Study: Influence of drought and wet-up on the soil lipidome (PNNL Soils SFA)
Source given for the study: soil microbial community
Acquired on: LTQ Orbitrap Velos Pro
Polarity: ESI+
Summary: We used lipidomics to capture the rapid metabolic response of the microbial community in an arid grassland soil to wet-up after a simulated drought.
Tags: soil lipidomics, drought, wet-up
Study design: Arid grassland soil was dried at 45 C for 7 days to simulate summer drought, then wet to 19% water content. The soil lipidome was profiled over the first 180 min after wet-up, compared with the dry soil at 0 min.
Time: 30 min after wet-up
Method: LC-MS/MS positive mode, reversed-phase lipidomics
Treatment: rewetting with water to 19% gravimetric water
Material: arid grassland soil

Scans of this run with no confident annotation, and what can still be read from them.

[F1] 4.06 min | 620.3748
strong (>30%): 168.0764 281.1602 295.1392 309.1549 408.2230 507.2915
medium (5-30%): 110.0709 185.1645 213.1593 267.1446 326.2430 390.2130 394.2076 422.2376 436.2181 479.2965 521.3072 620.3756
By mass alone: 168.0764 C7H10N3O2+, 110.0709 C5H8N3+. Formula: undetermined. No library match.

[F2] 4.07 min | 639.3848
strong (>30%): 195.1123 [C10H15N2O2+] 308.1960 [C16H26N3O3+] 379.2331 [C19H31N4O4+]
medium (5-30%): 167.1174 [C9H15N2O+] 185.1280 [C9H17N2O2+] 280.1649 [C14H22N3O3+]
weak (<5%): 120.0804 [C8H10N+] 298.2119 [C15H28N3O3+] 351.2385 [C18H31N4O3+] 393.2491 [C20H33N4O4+]
Ion formula probably C34H51N6O6+. Class: Carboxylic acids and derivatives.

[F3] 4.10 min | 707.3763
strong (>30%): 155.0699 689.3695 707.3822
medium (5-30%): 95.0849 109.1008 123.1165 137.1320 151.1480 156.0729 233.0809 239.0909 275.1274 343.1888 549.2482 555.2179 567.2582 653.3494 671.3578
By mass alone: 155.0699 C8H11O3+, 151.1480 C11H19+, 137.1320 C10H17+, 123.1165 C9H15+, 109.1008 C8H13+, 95.0849 C7H11+. Formula: undetermined. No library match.

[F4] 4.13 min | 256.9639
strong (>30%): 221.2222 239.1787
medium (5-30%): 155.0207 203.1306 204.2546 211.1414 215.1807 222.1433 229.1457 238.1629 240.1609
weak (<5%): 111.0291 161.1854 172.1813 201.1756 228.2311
Reads as inorganic or metal-containing ion. This scan alone may not settle the call.

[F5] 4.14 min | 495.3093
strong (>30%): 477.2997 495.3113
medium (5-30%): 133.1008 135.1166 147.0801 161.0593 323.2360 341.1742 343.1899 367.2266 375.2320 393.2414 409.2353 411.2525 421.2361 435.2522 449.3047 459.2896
Neutral losses: H2O to 477.2997, 2 H2O to 459.2896, CH2O2 to 449.3047. By mass alone: 135.1166 C10H15+, 133.1008 C10H13+. Formula: undetermined. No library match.

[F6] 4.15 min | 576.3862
strong (>30%): 110.0709 [C5H8N3+] 223.1550 [C11H19N4O+] 237.1341 [C11H17N4O2+] 251.1498 [C12H19N4O2+] 350.2180 [C17H28N5O3+] 364.2345 [C20H32N2O4+•] 435.3072 [C22H39N6O3+] 463.3022 [C23H39N6O4+] 548.3912 [C28H50N7O4+ (loss of CO)] 576.3865 [C29H50N7O5+ precursor]
medium (5-30%): 178.1335 [C10H16N3+] 213.1595 [C11H21N2O2+] 227.1752 [C12H23N2O2+] 346.2232 [C18H28N5O2+] 378.2121 [C18H28N5O4+] 477.3179 491.2976 [C24H39N6O5+ (loss of C5H11N)] 531.3655
Ion C29H50N7O5+, likely [M+H]+ of C29H49N7O5; structure open. Class: Carboxylic acids and derivatives.

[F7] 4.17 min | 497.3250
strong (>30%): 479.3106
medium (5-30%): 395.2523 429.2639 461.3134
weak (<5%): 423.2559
Ion formula C31H45O5+; adduct and structure open. This scan alone may not settle the call.

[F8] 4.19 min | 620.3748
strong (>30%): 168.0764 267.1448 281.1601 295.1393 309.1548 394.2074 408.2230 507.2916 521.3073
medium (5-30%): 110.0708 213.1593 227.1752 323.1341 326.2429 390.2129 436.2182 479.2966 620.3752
By mass alone: 168.0764 C7H10N3O2+, 110.0708 C5H8N3+. Formula: undetermined. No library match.

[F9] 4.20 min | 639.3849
strong (>30%): 195.1123 [C10H15N2O2+] 308.1959 [C16H26N3O3+] 379.2329 [C19H31N4O4+]
medium (5-30%): 167.1174 [C9H15N2O+] 185.1280 [C9H17N2O2+] 280.1647 [C14H22N3O3+] 393.2490 [C20H33N4O4+]
weak (<5%): 120.0804 [C8H10N+] 298.2116 [C15H28N3O3+] 351.2382 [C18H31N4O3+]
Ion formula probably C34H51N6O6+. Class: Carboxylic acids and derivatives.

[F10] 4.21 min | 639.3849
strong (>30%): 492.3020 [C24H40N6O5+•] 611.4055
medium (5-30%): 379.2582 621.3528
weak (<5%): 526.3602 594.4734
Ion formula probably C34H51N6O6+. This scan alone may not settle the call.

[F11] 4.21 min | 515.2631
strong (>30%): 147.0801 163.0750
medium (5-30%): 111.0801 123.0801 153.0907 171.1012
By mass alone: 171.1012 C9H15O3+, 153.0907 C9H13O2+, 123.0801 C8H11O+, 111.0801 C7H11O+. Tentative formulas, best first: C29H39O8+ (93% of fragment height); C30H35N4O4+ (98% of fragment height). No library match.

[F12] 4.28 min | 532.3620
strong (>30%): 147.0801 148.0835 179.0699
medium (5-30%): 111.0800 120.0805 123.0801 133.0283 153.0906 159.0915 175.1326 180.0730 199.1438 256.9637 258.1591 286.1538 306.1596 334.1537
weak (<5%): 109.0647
By mass alone: 159.0915 C10H11N2+, 153.0906 C9H13O2+, 123.0801 C8H11O+, 120.0805 C8H10N+, 111.0800 C7H11O+. Formula: undetermined. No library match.

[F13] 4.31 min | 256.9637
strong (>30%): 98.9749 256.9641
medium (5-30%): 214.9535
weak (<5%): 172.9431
Reads as inorganic or metal-containing ion.

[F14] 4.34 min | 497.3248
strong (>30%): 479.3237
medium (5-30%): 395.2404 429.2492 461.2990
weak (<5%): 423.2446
Ion formula C31H45O5+; adduct and structure open. This scan alone may not settle the call. Much of the strong signal is not assigned to this ion.

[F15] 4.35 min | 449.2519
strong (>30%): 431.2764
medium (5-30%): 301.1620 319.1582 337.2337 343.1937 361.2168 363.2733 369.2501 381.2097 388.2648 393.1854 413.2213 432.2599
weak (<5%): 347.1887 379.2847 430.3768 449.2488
Ion formula C25H37O7+; adduct and structure open. This scan alone may not settle the call. Much of the strong signal is not assigned to this ion.

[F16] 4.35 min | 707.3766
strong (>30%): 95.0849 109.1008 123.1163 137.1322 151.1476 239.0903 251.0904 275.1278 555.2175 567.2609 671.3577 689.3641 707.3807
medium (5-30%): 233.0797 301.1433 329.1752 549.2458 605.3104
Neutral losses: 2 H2O to 671.3577. By mass alone: 151.1476 C11H19+, 137.1322 C10H17+, 123.1163 C9H15+, 109.1008 C8H13+, 95.0849 C7H11+. Formula: undetermined. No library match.

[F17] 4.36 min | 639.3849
strong (>30%): 195.1124 [C10H15N2O2+] 308.1962 [C16H26N3O3+] 379.2332 [C19H31N4O4+]
medium (5-30%): 167.1175 [C9H15N2O+] 185.1281 [C9H17N2O2+] 280.1650 [C14H22N3O3+] 393.2491 [C20H33N4O4+]
weak (<5%): 120.0805 [C8H10N+] 298.2117 [C15H28N3O3+] 351.2386 [C18H31N4O3+] 492.3180
Ion formula probably C34H51N6O6+. Class: Carboxylic acids and derivatives.

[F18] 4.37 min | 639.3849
strong (>30%): 492.2906 [C25H40N4O6+•] 611.3896 [C33H51N6O5+ (loss of CO)]
medium (5-30%): 379.1986 621.3508 [C34H47N5O6+•]
Ion formula probably C34H51N6O6+. This scan alone may not settle the call.

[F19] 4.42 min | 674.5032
strong (>30%): 117.0906 [C6H13O2+] 175.1323 [C9H19O3+]
medium (5-30%): 99.0800 [C6H11O+] 115.0749 [C6H11O2+] 157.1220 [C9H17O2+] 233.1746 [C12H25O4+] 614.3331
weak (<5%): 280.2261 [C17H30NO2+]
[M+NH4]+ of C33H68O12; best candidate, uncertain: PPG (11), CC(O)COC(C)COC(C)COC(C)COC(C)COC(C)COC(C)COC(C)COC(C)COC(C)COC(C)CO.
Ranked candidates for C33H68O12 [M+NH4]+: PPG (11), CC(O)COC(C)COC(C)COC(C)COC(C)COC(C)COC(C)COC(C)COC(C)COC(C)COC(C)CO 0.69; none of these 0.31

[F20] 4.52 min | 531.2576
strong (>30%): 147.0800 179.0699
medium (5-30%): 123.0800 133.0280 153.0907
By mass alone: 153.0907 C9H13O2+, 123.0800 C8H11O+. Formula: undetermined. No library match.

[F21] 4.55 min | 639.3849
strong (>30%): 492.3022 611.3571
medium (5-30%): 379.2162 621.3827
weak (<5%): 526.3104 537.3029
Ion formula probably C34H51N6O6+. This scan alone may not settle the call.

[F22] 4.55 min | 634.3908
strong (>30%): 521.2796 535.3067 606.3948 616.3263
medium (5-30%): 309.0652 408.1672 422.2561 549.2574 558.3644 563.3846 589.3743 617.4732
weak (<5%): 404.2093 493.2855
Ion formula probably C31H52N7O7+. This scan alone may not settle the call.

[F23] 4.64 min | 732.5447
strong (>30%): 117.0906 [C6H13O2+] 175.1324 [C9H19O3+] 672.3377
medium (5-30%): 99.0798 [C6H11O+] 115.0749 [C6H11O2+] 157.1222 [C9H17O2+] 233.1740 [C12H25O4+]
weak (<5%): 227.1747
Likely PPG (12), CC(O)COC(C)COC(C)COC(C)COC(C)COC(C)COC(C)COC(C)COC(C)COC(C)COC(C)COC(C)CO (C36H74O13, [M+NH4]+). Class: Organooxygen compounds.
Ranked candidates for C36H74O13 [M+NH4]+: PPG (12), CC(O)COC(C)COC(C)COC(C)COC(C)COC(C)COC(C)COC(C)COC(C)COC(C)COC(C)COC(C)CO 0.86; none of these 0.14

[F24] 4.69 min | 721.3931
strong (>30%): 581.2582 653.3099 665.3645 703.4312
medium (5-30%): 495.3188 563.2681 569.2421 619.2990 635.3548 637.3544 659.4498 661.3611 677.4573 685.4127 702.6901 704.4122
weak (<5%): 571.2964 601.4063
Ion formula probably C43H53N4O6+. Much of the strong signal is not assigned to this ion.

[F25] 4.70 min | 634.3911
strong (>30%): 168.0764 [C7H10N3O2+] 227.1750 [C12H23N2O2+] 281.1601 [C13H21N4O3+] 295.1392 [C13H19N4O4+] 309.1548 [C14H21N4O4+] 404.2281 [C20H30N5O4+] 408.2229 [C19H30N5O5+] 422.2387 [C20H32N5O5+] 521.3069 [C25H41N6O6+]
medium (5-30%): 110.0708 [C5H8N3+] 199.1801 [C11H23N2O+] 236.1388 [C12H18N3O2+] 267.1446 [C12H19N4O3+] 340.2584 [C18H34N3O3+] 436.2181 [C20H30N5O6+] 493.3125 535.3223 [C26H43N6O6+ (loss of C5H9NO)] 634.3904 [C31H52N7O7+ precursor]
Ion C31H52N7O7+, likely [M+H]+ of C31H51N7O7; structure open.
